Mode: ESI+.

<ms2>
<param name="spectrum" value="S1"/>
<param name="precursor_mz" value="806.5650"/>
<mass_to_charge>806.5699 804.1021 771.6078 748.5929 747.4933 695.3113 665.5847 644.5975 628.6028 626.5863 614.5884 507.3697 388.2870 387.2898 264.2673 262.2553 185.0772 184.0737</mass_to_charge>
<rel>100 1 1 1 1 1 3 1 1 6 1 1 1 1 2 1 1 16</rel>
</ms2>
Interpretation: Likely formula C46H80NO8P ([M+H]+, ion C46H81NO8P+). Class: Glycerophospholipids. Elutes at 7.3 min.
Peak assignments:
806.5699 = C46H81NO8P+ precursor
747.4933 = C43H72O8P+
665.5847 = C45H77O3+
644.5975 = C42H78NO3+
628.6028 = C42H78NO2+
626.5863 = C42H76NO2+
388.2870 = C24H38NO3+
184.0737 = C5H15NO4P+

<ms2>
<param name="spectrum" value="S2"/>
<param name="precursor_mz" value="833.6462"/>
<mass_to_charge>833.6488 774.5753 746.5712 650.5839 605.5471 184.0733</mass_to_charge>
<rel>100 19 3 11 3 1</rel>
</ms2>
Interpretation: Probably SM 42:3;O2, C47H91N2O6P, as [M+Na]+. Elutes at 7.3 min.
Peak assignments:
833.6488 = C47H91N2NaO6P+ precursor
774.5753 = C44H82NNaO6P+

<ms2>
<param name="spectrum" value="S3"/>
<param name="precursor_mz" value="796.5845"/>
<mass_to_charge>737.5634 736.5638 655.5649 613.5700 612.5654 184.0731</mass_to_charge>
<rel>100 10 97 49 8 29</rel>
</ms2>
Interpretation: Ion formula probably C45H83NO8P+. Elutes at 7.4 min.
Peak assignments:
736.5638 = C43H79NO6P+
655.5649 = C43H75O4+
613.5700 = C38H78O3P+
184.0731 = C5H15NO4P+

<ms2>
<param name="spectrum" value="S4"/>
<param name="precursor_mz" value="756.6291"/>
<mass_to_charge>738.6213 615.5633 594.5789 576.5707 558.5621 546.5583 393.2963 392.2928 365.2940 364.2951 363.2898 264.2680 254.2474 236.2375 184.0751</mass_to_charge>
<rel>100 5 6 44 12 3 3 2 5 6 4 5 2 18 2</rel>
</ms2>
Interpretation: Ion formula C44H86NO8+; adduct and structure open. Elutes at 7.4 min.

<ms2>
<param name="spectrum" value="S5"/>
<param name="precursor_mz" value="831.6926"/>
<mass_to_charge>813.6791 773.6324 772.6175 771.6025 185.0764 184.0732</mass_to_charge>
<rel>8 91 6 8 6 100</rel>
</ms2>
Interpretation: Ion formula probably C47H96N2O7P+. Elutes at 7.4 min.
Peak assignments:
184.0732 = C5H15NO4P+

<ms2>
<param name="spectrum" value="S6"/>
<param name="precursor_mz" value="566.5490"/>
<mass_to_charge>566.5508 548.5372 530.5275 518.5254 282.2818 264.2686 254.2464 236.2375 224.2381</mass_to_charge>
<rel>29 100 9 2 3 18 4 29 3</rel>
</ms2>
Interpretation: Ion formula probably C36H72NO3+. This ion alone may not settle the call. Elutes at 7.5 min.

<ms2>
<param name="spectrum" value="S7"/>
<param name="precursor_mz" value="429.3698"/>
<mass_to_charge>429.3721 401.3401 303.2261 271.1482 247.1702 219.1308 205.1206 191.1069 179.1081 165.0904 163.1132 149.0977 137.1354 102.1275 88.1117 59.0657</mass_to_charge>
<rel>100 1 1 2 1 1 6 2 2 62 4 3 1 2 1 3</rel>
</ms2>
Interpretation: Ion formula C29H49O2+; adduct and structure open. Class: Prenol lipids. This scan alone may not settle the call. Elutes at 7.5 min.
Peak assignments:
429.3721 = C29H49O2+ precursor
165.0904 = C10H13O2+
Chance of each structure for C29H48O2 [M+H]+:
Cc1c(C)c2c(c(C)c1O)C=CC(C)(CCCC(C)CCCC(C)CCCC(C)C)O2 (0.24)
C=C(C)C(CCC(C)CCCC(C)C)CCC1(C)CCc2c(C)c(O)c(C)c(C)c2O1 (0.04)
something else (0.72)

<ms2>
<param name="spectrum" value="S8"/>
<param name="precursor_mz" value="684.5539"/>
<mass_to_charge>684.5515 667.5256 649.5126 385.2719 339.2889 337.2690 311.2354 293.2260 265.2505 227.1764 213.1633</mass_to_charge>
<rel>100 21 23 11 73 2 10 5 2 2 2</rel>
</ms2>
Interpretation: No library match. Tentative formulas, best first: C38H74N3O7+ (score 0.16, explains 90%). Elutes at 7.5 min.

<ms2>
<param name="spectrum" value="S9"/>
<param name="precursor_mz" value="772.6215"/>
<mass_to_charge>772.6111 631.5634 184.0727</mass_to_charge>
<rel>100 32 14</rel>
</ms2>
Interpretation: Ion formula probably C44H87NO7P+. This scan alone may not settle the call. Elutes at 7.5 min.

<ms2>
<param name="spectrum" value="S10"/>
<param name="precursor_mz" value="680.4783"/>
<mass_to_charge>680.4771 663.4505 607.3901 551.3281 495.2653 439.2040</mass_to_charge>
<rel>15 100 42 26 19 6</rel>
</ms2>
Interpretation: Ion formula C42H67NO4P+; adduct and structure open. Elutes at 7.6 min.

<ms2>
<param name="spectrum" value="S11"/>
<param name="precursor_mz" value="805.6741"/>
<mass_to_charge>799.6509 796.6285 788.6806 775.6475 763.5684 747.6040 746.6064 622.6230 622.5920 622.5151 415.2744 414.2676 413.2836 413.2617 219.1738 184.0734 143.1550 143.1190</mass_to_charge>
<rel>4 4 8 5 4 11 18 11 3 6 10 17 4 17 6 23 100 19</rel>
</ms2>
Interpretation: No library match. Formula: undetermined. Losses from the precursor: C3H9N to 746.6064. By mass alone: 143.1550 C8H19N2+, 143.1190 C7H15N2O+. Elutes at 7.6 min.

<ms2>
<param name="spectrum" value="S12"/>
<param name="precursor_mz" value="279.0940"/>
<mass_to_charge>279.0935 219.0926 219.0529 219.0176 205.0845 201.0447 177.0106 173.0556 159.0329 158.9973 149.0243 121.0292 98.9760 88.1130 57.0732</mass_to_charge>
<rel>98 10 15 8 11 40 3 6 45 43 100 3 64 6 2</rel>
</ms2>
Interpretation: Ion formula C18H16OP+; adduct and structure open. Much of the strong signal is not assigned to this ion. Elutes at 7.6 min.

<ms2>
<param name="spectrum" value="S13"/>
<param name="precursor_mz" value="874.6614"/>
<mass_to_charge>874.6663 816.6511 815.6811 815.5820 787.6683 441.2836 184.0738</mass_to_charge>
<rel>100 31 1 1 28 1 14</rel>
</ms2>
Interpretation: Ion formula probably C52H93NO7P+. Elutes at 7.6 min.

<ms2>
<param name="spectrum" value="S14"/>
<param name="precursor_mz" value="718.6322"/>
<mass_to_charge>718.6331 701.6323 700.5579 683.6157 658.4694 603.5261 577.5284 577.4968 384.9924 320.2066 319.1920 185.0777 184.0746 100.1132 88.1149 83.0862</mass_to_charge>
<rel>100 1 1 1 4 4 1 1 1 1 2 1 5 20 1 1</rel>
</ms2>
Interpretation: Ion formula probably C43H85NNaO5+. This ion alone may not settle the call. Elutes at 7.7 min.
Peak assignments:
718.6331 = C43H85NNaO5+ precursor
100.1132 = C6H14N+
83.0862 = C6H11+

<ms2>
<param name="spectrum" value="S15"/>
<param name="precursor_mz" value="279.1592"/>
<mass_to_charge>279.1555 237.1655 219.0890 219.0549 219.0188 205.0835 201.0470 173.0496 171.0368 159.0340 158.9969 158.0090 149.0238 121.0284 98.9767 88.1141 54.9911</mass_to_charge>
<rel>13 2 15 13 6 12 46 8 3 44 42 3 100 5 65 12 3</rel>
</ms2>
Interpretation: Probably not a sample metabolite as such: calcium adduct ion, CaC10H27N2O4+. Elutes at 7.8 min.

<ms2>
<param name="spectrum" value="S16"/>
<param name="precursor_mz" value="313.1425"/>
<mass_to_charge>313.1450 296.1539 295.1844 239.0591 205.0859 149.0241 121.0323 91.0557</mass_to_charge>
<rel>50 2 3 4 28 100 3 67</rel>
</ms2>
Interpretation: Likely Benzyl butyl phthalate, CCCCOC(=O)c1ccccc1C(=O)OCc1ccccc1 or a close isomer (C19H20O4, [M+H]+). Class: Benzene and substituted derivatives. Elutes at 7.8 min.
Peak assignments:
313.1450 = C19H21O4+ precursor
205.0859 = C12H13O3+
149.0241 = C8H5O3+
Chance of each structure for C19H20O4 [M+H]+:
Benzyl butyl phthalate, CCCCOC(=O)c1ccccc1C(=O)OCc1ccccc1 (0.45)
something else (0.55)

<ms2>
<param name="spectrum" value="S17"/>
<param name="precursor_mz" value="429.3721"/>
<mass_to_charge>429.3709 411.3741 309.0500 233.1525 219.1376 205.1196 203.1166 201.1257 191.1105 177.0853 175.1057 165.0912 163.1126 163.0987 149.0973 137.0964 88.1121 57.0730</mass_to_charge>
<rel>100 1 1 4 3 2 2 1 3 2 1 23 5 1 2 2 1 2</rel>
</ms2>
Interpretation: Ion formula C29H49O2+; adduct and structure open. This scan alone may not settle the call. Elutes at 7.9 min.
Peak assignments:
429.3709 = C29H49O2+ precursor
219.1376 = C14H19O2+
165.0912 = C10H13O2+
163.1126 = C11H15O+
149.0973 = C10H13O+
137.0964 = C9H13O+

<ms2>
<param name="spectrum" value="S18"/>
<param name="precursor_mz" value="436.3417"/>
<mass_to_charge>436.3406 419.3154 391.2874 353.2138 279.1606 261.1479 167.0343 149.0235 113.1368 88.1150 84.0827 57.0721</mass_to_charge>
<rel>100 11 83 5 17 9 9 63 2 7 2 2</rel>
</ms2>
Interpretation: Ion formula probably C26H46NO4+. This scan alone may not settle the call. Elutes at 8.0 min.
Peak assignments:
436.3406 = C26H46NO4+ precursor
419.3154 = C26H43O4+
279.1606 = C16H23O4+
167.0343 = C8H7O4+
149.0235 = C8H5O3+

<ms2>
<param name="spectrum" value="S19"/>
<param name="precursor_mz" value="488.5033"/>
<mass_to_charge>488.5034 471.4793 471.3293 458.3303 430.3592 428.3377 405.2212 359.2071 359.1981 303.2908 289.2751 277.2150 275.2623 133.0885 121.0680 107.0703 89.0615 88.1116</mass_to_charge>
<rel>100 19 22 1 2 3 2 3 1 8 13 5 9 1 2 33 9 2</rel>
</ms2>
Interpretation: Ion formula probably C30H66NO3+. This scan alone may not settle the call. Elutes at 8.0 min.
Peak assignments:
488.5034 = C30H66NO3+ precursor
471.4793 = C30H63O3+
303.2908 = C18H39O3+
289.2751 = C17H37O3+
107.0703 = C4H11O3+
Chance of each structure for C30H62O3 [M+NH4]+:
1-[2-(2-tridecoxyethoxy)ethoxy]tridecane, CCCCCCCCCCCCCOCCOCCOCCCCCCCCCCCCC (0.15)
CCCCCCCCCCCCCCCCCCCCCCCCCCOCCOCCO (in silico) (0.07)
something else (0.78)

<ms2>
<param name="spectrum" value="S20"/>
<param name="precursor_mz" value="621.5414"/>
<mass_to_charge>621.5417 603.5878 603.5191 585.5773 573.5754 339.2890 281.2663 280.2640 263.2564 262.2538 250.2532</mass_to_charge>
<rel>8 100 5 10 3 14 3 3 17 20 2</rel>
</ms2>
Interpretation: Ion formula probably C39H73O5+. Much of the strong signal is not assigned to this ion. Elutes at 8.1 min.

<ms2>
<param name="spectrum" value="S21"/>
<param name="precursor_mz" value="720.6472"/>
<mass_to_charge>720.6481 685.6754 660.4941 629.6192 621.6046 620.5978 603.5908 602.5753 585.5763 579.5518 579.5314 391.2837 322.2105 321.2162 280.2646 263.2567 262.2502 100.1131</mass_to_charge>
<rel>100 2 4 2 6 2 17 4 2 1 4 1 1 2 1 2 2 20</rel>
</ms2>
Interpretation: Ion formula probably C45H86NO5+. Elutes at 8.1 min.
Peak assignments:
720.6481 = C45H86NO5+ precursor
620.5978 = C40H78NO3+
603.5908 = C44H75+
602.5753 = C36H76NO5+
391.2837 = C24H39O4+
280.2646 = C18H34NO+
100.1131 = C6H14N+
Chance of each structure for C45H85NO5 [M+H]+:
CCCCCCCCC=CCCCCCCCC(=O)OCC(COCCN(CC)CC)OC(=O)CCCCCCCC=CCCCCCCCC (0.25)
something else (0.75)

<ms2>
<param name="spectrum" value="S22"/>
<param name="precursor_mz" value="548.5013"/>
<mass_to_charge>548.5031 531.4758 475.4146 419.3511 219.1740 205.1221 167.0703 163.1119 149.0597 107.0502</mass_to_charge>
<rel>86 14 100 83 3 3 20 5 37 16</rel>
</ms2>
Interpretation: Likely Irganox 1076, CCCCCCCCCCCCCCCCCCOC(=O)CCc1cc(C(C)(C)C)c(O)c(C(C)(C)C)c1 or a close isomer (C35H62O3, [M+NH4]+). Elutes at 8.2 min.
Peak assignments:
548.5031 = C35H66NO3+ precursor
531.4758 = C35H63O3+
475.4146 = C31H55O3+
419.3511 = C27H47O3+
167.0703 = C9H11O3+
163.1119 = C11H15O+
149.0597 = C9H9O2+
107.0502 = C7H7O+
Chance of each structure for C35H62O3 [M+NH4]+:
Irganox 1076, CCCCCCCCCCCCCCCCCCOC(=O)CCc1cc(C(C)(C)C)c(O)c(C(C)(C)C)c1 (0.39)
octadecyl 3-(2,3-ditert-butyl-4-hydroxyphenyl)propanoate, CCCCCCCCCCCCCCCCCCOC(=O)CCc1ccc(O)c(C(C)(C)C)c1C(C)(C)C (0.03)
something else (0.58)

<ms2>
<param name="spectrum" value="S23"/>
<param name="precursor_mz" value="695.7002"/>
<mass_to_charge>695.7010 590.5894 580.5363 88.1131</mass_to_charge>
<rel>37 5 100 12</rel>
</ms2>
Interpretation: Likely inorganic or metal-containing ion. Elutes at 8.2 min.

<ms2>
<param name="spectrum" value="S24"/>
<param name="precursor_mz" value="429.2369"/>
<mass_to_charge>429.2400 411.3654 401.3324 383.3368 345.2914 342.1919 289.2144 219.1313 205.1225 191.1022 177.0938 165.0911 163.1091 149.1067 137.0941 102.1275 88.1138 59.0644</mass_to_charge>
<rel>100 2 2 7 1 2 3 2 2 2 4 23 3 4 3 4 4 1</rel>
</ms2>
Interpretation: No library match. Formula: undetermined. By mass alone: 149.1067 C9H13N2+, 102.1275 C6H16N+. Elutes at 8.3 min.

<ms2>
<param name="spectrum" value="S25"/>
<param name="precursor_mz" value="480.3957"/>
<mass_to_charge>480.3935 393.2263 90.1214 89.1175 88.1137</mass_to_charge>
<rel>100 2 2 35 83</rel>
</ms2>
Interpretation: Ion formula probably C29H52NO4+. What was isolated is the M+2 isotope of that ion. Elutes at 8.3 min.

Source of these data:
Source: Homo sapiens
Method: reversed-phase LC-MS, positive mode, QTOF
Treatment: peak exercise
Clinical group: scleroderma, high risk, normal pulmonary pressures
Material: plasma
Study: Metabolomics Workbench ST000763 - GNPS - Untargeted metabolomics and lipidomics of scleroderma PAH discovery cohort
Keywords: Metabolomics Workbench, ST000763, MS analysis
